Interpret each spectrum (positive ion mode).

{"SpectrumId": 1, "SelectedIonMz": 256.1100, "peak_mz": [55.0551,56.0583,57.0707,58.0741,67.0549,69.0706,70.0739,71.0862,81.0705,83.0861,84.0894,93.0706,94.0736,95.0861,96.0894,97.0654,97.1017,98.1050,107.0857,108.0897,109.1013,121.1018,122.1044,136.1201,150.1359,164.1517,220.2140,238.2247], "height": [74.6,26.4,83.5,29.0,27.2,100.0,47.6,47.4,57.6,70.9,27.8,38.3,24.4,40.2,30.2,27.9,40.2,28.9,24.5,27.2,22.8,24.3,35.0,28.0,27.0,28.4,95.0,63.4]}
Ion formula probably C13H19ClNO2+. This scan alone may not settle the call. Retention 6.8 min.
Peak formulas, by exact mass: m/z 109.1013 C8H13+; m/z 107.0857 C8H11+; m/z 97.1017 C7H13+; m/z 97.0654 C6H9O+; m/z 95.0861 C7H11+; m/z 93.0706 C7H9+; m/z 83.0861 C6H11+; m/z 81.0705 C6H9+; m/z 71.0862 C5H11+; m/z 69.0706 C5H9+; m/z 67.0549 C5H7+; m/z 57.0707 C4H9+; m/z 55.0551 C4H7+

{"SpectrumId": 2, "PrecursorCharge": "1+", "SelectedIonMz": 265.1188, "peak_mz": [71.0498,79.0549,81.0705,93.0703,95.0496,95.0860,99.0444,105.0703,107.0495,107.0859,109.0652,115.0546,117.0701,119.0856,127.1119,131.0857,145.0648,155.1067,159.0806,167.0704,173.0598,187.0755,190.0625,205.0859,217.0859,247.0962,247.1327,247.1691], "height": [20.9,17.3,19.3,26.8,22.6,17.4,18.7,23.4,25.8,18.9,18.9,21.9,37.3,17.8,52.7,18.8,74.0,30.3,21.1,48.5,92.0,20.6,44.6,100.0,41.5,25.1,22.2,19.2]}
Ion formula probably C13H17N2O4+. This scan alone may not settle the call. Retention 4.4 min.
Peak formulas, by exact mass: m/z 205.0859 C12H13O3+; m/z 190.0625 C11H10O3+•; m/z 187.0755 C12H11O2+; m/z 173.0598 C11H9O2+; m/z 167.0704 C9H11O3+; m/z 159.0806 C11H11O+; m/z 155.1067 C9H15O2+; m/z 145.0648 C10H9O+; m/z 131.0857 C10H11+; m/z 119.0856 C9H11+; m/z 117.0701 C9H9+; m/z 115.0546 C9H7+; m/z 109.0652 C7H9O+; m/z 107.0859 C8H11+; m/z 107.0495 C7H7O+; m/z 105.0703 C8H9+; m/z 99.0444 C5H7O2+; m/z 95.0860 C7H11+; m/z 95.0496 C6H7O+; m/z 93.0703 C7H9+; m/z 81.0705 C6H9+; m/z 79.0549 C6H7+; m/z 71.0498 C4H7O+

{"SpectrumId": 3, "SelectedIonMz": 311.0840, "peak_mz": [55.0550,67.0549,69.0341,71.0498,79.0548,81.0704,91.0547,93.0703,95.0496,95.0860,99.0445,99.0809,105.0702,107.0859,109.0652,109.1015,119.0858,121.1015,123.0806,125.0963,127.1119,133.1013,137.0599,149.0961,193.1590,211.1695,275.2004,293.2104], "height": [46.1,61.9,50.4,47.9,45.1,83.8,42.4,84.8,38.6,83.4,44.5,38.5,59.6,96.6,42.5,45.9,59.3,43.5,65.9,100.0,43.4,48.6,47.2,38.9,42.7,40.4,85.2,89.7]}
[M+H]+ of C12H14N4O4S; a weak lead is Sulfadimethoxine, COc1cc(NS(=O)(=O)c2ccc(N)cc2)nc(OC)n1 or something close to it. This scan alone may not settle the call. Retention 4.5 min.
Chance of each structure for C12H14N4O4S [M+H]+: Sulfadimethoxine, COc1cc(NS(=O)(=O)c2ccc(N)cc2)nc(OC)n1 (20%); Sulfadoxine, COc1ncnc(NS(=O)(=O)c2ccc(N)cc2)c1OC (6%); something else (74%)
Peak formulas, by exact mass: m/z 149.0961 C10H13O+; m/z 137.0599 C8H9O2+; m/z 133.1013 C10H13+; m/z 125.0963 C8H13O+; m/z 123.0806 C8H11O+; m/z 119.0858 C9H11+; m/z 109.1015 C8H13+; m/z 109.0652 C7H9O+; m/z 107.0859 C8H11+; m/z 105.0702 C8H9+; m/z 99.0809 C6H11O+; m/z 99.0445 C5H7O2+; m/z 95.0860 C7H11+; m/z 95.0496 C6H7O+; m/z 93.0703 C7H9+; m/z 91.0547 C7H7+; m/z 81.0704 C6H9+; m/z 79.0548 C6H7+; m/z 71.0498 C4H7O+; m/z 69.0341 C4H5O+; m/z 67.0549 C5H7+; m/z 55.0550 C4H7+

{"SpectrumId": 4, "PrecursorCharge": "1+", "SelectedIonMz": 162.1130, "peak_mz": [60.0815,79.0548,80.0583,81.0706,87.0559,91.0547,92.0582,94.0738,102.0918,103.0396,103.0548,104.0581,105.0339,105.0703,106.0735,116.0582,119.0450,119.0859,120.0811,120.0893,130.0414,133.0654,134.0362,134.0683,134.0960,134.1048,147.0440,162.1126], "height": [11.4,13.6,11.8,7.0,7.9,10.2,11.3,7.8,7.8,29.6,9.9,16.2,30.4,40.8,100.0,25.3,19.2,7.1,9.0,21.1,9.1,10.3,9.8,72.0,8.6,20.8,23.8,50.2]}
Composition C7H16NO3+; not identified further. This scan alone may not settle the call. Much of the strong signal is not assigned to this ion. Retention 4.6 min.

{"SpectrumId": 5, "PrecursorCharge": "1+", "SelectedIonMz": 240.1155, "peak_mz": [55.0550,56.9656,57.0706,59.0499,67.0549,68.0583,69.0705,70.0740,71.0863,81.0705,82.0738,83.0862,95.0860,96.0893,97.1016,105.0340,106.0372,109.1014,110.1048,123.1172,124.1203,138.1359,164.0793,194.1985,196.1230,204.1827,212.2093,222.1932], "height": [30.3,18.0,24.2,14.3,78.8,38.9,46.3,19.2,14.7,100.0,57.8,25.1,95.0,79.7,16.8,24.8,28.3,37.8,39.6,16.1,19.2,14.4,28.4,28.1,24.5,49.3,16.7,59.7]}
Low-mass fragments fit 123.1172 C9H15+, 109.1014 C8H13+, 97.1016 C7H13+, 95.0860 C7H11+, 83.0862 C6H11+, 81.0705 C6H9+, 71.0863 C5H11+, 69.0705 C5H9+, 67.0549 C5H7+, 59.0499 C3H7O+, 57.0706 C4H9+, 55.0550 C4H7+. Retention 6.1 min.

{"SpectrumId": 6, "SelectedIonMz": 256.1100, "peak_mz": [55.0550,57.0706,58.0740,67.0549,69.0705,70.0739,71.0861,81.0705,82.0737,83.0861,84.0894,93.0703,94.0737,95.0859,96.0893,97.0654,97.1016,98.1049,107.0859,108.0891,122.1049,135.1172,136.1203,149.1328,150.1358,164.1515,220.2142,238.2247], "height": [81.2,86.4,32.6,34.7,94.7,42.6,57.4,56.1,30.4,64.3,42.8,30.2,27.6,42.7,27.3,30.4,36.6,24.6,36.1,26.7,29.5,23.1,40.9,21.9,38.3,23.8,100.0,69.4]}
Ion formula probably C13H19ClNO2+. This scan alone may not settle the call. Retention 6.3 min.
Peak formulas, by exact mass: m/z 149.1328 C11H17+; m/z 135.1172 C10H15+; m/z 107.0859 C8H11+; m/z 97.1016 C7H13+; m/z 97.0654 C6H9O+; m/z 95.0859 C7H11+; m/z 93.0703 C7H9+; m/z 83.0861 C6H11+; m/z 81.0705 C6H9+; m/z 71.0861 C5H11+; m/z 69.0705 C5H9+; m/z 67.0549 C5H7+; m/z 57.0706 C4H9+; m/z 55.0550 C4H7+

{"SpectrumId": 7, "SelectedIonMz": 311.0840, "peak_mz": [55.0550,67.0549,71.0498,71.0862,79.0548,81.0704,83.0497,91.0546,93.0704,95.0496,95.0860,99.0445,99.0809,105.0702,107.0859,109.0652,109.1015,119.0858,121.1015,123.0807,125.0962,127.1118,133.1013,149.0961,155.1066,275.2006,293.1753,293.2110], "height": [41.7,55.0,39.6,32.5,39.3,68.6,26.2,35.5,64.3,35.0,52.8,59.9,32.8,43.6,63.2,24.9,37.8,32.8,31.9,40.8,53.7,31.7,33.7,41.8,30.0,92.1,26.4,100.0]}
Low-mass fragments fit 119.0858 C9H11+, 109.1015 C8H13+, 107.0859 C8H11+, 105.0702 C8H9+, 95.0860 C7H11+, 93.0704 C7H9+, 91.0546 C7H7+, 81.0704 C6H9+, 79.0548 C6H7+, 71.0862 C5H11+, 71.0498 C4H7O+, 67.0549 C5H7+, 55.0550 C4H7+. Commonly read as 91.0546 (benzyl or tropylium), though other structures fit. Retention 5.1 min.

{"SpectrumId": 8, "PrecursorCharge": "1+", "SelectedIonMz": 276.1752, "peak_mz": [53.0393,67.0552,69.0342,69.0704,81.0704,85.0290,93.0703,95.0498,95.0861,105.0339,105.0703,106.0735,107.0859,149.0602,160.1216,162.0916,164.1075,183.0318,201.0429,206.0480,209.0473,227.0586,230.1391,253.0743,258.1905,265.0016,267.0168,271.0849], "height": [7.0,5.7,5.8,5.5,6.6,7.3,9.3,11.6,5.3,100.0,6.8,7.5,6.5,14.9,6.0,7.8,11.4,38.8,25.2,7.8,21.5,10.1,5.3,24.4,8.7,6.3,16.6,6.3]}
Ion formula probably C20H22N+. This scan alone may not settle the call. Much of the strong signal is not assigned to this ion. Retention 5.9 min.

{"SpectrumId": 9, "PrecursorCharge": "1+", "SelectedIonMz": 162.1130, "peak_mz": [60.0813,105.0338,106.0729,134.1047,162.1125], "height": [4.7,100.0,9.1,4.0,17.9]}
Ion formula probably C7H16NO3+. Much of the strong signal is not assigned to this ion. Retention 6.6 min.

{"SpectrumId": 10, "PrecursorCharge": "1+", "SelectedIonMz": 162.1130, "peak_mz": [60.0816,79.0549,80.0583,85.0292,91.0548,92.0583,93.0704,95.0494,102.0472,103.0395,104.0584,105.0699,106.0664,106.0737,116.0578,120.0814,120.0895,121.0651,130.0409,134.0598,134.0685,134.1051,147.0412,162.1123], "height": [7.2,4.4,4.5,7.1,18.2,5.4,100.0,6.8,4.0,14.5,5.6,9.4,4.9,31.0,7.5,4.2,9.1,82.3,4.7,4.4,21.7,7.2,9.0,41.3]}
Composition C7H16NO3+; not identified further. Retention 5.2 min.

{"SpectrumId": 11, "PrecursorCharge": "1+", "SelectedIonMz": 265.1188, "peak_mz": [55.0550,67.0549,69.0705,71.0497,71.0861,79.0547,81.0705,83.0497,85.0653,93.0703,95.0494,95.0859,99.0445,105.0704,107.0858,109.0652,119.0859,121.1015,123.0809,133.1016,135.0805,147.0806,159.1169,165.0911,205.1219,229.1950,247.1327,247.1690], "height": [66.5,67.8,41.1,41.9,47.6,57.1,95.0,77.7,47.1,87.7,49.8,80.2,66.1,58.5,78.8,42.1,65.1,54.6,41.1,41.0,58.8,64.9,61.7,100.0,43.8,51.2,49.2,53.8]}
Composition C13H17N2O4+; not identified further. This scan alone may not settle the call. Retention 6.3 min.
Peak formulas, by exact mass: m/z 165.0911 C10H13O2+; m/z 159.1169 C12H15+; m/z 147.0806 C10H11O+; m/z 135.0805 C9H11O+; m/z 133.1016 C10H13+; m/z 123.0809 C8H11O+; m/z 119.0859 C9H11+; m/z 109.0652 C7H9O+; m/z 107.0858 C8H11+; m/z 105.0704 C8H9+; m/z 99.0445 C5H7O2+; m/z 95.0859 C7H11+; m/z 95.0494 C6H7O+; m/z 93.0703 C7H9+; m/z 85.0653 C5H9O+; m/z 83.0497 C5H7O+; m/z 81.0705 C6H9+; m/z 79.0547 C6H7+; m/z 71.0861 C5H11+; m/z 71.0497 C4H7O+; m/z 69.0705 C5H9+; m/z 67.0549 C5H7+; m/z 55.0550 C4H7+

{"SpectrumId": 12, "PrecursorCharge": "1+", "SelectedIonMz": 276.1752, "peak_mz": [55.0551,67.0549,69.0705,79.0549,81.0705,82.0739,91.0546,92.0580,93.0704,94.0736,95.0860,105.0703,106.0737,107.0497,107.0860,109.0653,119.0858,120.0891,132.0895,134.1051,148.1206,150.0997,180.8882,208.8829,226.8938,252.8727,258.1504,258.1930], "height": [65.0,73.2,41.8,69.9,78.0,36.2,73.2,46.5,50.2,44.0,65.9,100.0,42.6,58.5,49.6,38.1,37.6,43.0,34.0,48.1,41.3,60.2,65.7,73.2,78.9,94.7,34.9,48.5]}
Ion formula probably C20H22N+. This scan alone may not settle the call. Retention 5.4 min.

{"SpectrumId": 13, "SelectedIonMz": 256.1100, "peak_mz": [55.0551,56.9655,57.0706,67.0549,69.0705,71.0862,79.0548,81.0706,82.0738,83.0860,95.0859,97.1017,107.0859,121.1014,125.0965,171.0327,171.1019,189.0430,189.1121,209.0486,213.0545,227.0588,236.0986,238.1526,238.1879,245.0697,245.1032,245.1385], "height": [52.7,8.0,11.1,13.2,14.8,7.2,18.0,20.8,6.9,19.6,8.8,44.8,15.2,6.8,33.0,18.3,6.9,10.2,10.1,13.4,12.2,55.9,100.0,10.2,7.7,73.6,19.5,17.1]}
Ion formula probably C13H19ClNO2+. This scan alone may not settle the call. Retention 4.7 min.

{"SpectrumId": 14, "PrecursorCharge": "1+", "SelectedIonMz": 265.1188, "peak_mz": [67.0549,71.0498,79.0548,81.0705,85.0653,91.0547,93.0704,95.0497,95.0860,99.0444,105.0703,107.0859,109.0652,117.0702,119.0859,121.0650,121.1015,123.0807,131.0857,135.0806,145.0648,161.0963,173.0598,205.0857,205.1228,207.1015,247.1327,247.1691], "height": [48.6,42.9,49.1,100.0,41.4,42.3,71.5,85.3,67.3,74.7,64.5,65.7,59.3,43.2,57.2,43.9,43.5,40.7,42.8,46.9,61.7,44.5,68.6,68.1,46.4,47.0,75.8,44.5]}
Likely Phenylacetylglutamine, NC(=O)CCC(NC(=O)Cc1ccccc1)C(=O)O (C13H16N2O4, [M+H]+). This scan alone may not settle the call. Retention 4.9 min.
Chance of each structure for C13H16N2O4 [M+H]+: Phenylacetylglutamine, NC(=O)CCC(NC(=O)Cc1ccccc1)C(=O)O (75%); something else (25%)
Peak formulas, by exact mass: m/z 207.1015 C12H15O3+; m/z 205.0857 C12H13O3+; m/z 173.0598 C11H9O2+; m/z 161.0963 C11H13O+; m/z 145.0648 C10H9O+; m/z 135.0806 C9H11O+; m/z 131.0857 C10H11+; m/z 123.0807 C8H11O+; m/z 121.0650 C8H9O+ (piece *C(=O)Cc1ccccc1); m/z 119.0859 C9H11+; m/z 117.0702 C9H9+; m/z 109.0652 C7H9O+; m/z 107.0859 C8H11+; m/z 105.0703 C8H9+; m/z 99.0444 C5H7O2+; m/z 95.0860 C7H11+; m/z 95.0497 C6H7O+; m/z 93.0704 C7H9+ (piece *Cc1ccccc1); m/z 91.0547 C7H7+ benzyl/tropylium; m/z 85.0653 C5H9O+; m/z 81.0705 C6H9+; m/z 79.0548 C6H7+ (piece *c1ccccc1); m/z 71.0498 C4H7O+; m/z 67.0549 C5H7+

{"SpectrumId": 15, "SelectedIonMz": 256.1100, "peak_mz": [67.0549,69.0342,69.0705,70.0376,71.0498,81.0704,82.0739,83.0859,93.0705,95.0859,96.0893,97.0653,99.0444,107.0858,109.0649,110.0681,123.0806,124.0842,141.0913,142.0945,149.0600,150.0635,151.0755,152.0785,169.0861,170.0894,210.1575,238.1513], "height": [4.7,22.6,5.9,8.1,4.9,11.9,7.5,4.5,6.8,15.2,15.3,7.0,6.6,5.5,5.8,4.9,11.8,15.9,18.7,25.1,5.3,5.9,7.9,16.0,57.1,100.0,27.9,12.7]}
Low-mass fragments fit 107.0858 C8H11+, 95.0859 C7H11+, 93.0705 C7H9+, 81.0704 C6H9+, 69.0705 C5H9+, 69.0342 C4H5O+. Retention 3.8 min.

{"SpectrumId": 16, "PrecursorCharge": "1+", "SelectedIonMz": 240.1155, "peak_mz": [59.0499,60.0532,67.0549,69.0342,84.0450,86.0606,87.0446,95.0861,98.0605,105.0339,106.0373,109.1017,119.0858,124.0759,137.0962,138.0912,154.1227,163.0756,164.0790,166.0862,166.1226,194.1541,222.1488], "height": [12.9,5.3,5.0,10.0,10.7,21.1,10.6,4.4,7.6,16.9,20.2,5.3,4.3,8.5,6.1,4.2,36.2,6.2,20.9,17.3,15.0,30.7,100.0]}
Low-mass fragments fit 109.1017 C8H13+, 86.0606 C4H8NO+, 84.0450 C4H6NO+, 69.0342 C4H5O+, 59.0499 C3H7O+. Retention 4.7 min.

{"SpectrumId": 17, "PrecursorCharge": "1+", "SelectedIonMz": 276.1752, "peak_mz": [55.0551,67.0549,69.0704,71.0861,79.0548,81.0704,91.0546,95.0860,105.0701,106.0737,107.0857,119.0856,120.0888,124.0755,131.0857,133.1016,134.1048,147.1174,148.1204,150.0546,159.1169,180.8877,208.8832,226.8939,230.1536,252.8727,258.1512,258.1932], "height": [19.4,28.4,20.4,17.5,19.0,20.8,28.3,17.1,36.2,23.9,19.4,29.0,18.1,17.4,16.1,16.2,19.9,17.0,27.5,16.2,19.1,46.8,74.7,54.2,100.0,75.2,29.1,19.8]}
Ion formula probably C20H22N+. This scan alone may not settle the call. Retention 5.0 min.

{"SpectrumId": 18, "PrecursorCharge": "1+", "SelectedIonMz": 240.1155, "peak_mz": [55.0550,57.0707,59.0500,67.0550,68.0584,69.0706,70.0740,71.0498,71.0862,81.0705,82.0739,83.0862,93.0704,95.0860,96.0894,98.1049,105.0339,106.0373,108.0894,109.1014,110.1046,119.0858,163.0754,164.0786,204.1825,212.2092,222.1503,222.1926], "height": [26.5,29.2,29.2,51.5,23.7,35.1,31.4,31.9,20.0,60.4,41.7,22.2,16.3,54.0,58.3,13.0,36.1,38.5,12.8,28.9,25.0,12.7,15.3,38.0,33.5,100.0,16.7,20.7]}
Ion formula probably C13H19ClNO+. This scan alone may not settle the call. Retention 5.4 min.
Peak formulas, by exact mass: m/z 119.0858 C9H11+; m/z 109.1014 C8H13+; m/z 105.0339 C7H5O+; m/z 95.0860 C7H11+; m/z 93.0704 C7H9+; m/z 83.0862 C6H11+; m/z 81.0705 C6H9+; m/z 71.0862 C5H11+; m/z 71.0498 C4H7O+; m/z 69.0706 C5H9+; m/z 67.0550 C5H7+; m/z 59.0500 C3H7O+; m/z 57.0707 C4H9+; m/z 55.0550 C4H7+

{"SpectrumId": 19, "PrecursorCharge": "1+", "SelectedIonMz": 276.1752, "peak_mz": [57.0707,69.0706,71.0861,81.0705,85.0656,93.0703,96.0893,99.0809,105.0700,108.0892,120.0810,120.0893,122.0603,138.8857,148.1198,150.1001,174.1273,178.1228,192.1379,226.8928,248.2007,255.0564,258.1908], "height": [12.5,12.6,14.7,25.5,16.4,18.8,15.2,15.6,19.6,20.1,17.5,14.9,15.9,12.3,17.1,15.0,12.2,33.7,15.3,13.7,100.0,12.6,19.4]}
Ion formula probably C20H22N+. This scan alone may not settle the call. Retention 6.6 min.

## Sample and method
Source given for the study: chemicals
Mass spectrometer: Q Exactive Plus
This injection: material: hydroxybupropion; setting: Metal surface; dose: 0.01 uM; time: 45 min
Study: Swabbing Project Massive Documents data
